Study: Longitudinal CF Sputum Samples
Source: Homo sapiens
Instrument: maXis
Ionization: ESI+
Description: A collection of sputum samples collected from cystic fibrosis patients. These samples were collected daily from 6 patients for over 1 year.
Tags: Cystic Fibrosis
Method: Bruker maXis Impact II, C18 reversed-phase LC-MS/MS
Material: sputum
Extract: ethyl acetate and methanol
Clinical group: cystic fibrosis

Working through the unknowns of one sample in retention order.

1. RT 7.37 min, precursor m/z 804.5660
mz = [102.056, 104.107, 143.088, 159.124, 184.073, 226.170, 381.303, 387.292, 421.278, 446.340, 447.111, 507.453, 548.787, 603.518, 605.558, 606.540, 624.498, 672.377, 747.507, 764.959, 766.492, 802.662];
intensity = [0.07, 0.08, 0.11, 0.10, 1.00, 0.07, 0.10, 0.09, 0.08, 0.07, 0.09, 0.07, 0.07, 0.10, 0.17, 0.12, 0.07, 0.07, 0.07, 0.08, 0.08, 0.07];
Best ion formula, uncertain: C43H83NO10P+. A better scan would help confirm this. (p = 0.71).
Peak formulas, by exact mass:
- 605.558 C36H78O4P+
- 603.518 C35H71O7+
- 507.453 C29H64O4P+
- 446.340 C24H49NO4P+
- 104.107 C5H14NO+
- 102.056 C4H8NO2+

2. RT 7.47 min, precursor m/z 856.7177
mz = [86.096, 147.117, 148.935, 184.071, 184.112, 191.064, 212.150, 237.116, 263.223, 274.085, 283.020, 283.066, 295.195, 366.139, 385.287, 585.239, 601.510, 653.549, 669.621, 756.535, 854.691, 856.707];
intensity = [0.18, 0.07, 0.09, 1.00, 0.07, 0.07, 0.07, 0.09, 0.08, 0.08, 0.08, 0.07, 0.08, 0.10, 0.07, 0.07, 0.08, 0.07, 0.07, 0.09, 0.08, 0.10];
A weak lead: PC O-42:2, C50H98NO7P, [M+H]+. A better scan would help confirm this. (p = 0.65).
Peak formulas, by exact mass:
- 856.707 C50H99NO7P+ (precursor)
- 653.549 C36H78O7P+
- 184.112 C13H14N+
- 147.117 C11H15+
- 86.096 C5H12N+

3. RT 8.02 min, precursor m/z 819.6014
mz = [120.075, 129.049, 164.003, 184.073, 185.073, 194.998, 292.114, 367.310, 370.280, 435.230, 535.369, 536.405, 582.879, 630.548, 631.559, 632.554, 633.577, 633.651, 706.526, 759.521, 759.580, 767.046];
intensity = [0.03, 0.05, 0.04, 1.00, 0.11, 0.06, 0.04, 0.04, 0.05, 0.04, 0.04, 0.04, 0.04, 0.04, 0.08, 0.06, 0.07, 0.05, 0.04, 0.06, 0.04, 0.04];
A weak lead: SM 42:7;O3, C47H83N2O7P, [M+H]+. (p = 0.57).
Peak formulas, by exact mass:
- 292.114 C22H14N+

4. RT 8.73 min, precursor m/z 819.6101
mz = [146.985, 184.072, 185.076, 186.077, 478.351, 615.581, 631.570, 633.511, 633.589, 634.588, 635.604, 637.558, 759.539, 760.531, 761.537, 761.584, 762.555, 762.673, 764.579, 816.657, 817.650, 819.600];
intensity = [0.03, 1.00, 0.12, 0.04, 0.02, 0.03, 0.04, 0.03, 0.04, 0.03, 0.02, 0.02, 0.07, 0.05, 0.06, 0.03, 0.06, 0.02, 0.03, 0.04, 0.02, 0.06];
A weak lead: PC O-40:7, C48H84NO7P, [M+H]+. The selected precursor is its M+1 isotope peak. (p = 0.51)

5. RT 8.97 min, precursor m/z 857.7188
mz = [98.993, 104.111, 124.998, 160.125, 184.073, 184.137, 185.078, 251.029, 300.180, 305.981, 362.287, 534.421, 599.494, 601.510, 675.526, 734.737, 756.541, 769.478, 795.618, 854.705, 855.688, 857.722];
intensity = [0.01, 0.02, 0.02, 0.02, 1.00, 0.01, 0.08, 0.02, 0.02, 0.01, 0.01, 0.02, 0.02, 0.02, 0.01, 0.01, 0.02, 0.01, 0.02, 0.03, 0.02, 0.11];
A weak lead: PC O-42:2, C50H98NO7P, [M+H]+. The selected precursor is its M+1 isotope peak. (p = 0.64)

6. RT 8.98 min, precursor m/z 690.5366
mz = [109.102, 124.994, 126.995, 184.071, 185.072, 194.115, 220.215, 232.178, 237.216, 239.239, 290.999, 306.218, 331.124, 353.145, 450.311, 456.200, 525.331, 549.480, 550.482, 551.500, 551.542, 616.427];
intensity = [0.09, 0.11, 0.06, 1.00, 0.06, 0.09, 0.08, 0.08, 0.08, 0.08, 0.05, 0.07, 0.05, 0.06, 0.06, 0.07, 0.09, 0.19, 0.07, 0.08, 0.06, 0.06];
Best ion formula, uncertain: C38H77NO7P+. (p = 0.71).
Peak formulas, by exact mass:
- 551.542 C36H71O3+
- 551.500 C35H67O4+
- 194.115 C11H16NO2+

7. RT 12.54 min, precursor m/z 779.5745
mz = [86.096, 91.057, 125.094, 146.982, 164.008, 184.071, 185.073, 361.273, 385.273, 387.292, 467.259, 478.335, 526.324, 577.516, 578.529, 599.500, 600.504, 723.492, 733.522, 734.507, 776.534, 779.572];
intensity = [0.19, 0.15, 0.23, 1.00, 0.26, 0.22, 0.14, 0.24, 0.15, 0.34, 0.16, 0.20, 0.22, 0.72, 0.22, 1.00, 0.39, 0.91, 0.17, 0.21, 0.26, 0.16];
Best ion formula, uncertain: C45H81NO7P+. The selected precursor is its M+1 isotope peak. (p = 0.65)
